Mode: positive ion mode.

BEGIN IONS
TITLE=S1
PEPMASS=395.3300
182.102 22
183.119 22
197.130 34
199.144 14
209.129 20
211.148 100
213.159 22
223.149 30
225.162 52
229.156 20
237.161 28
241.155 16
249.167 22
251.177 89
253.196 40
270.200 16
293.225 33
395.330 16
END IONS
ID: Ion formula C28H43O+; adduct and structure open. A better scan would help confirm this. Elutes at 531 s.

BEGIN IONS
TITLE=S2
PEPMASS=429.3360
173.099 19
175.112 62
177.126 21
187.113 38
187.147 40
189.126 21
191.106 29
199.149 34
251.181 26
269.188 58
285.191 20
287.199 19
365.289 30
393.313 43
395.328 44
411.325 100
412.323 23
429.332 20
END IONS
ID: Ion formula C28H45O3+; adduct and structure open. Elutes at 536 s.

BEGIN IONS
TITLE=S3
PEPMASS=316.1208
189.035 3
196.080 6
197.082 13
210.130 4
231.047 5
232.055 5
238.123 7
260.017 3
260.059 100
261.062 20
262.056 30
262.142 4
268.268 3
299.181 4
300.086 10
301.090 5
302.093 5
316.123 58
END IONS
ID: Tentatively Bumetrizole, Cc1cc(-n2nc3ccc(Cl)cc3n2)c(O)c(C(C)(C)C)c1 (C17H18ClN3O, [M+H]+). A better scan would help confirm this. Estimated probability 0.58. Elutes at 542 s.
Assigned peaks: 238.123 = C16H16NO+ (loss of CH3ClN2) | 260.059 = C13H11ClN3O+ (loss of C4H8) | 316.123 = C17H19ClN3O+ (precursor)
Chance of each structure for C17H18ClN3O [M+H]+: Bumetrizole, Cc1cc(-n2nc3ccc(Cl)cc3n2)c(O)c(C(C)(C)C)c1: 58% | not listed: 42%

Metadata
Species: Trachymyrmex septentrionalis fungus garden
Mass spectrometer: maXis
Study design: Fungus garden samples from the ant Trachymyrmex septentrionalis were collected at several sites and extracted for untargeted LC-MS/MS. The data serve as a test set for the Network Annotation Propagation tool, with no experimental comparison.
Sample metadata: method: C18 reversed phase, ESI, maXis Q-TOF; extract: dichloromethane/methanol; material: fungus garden
Project: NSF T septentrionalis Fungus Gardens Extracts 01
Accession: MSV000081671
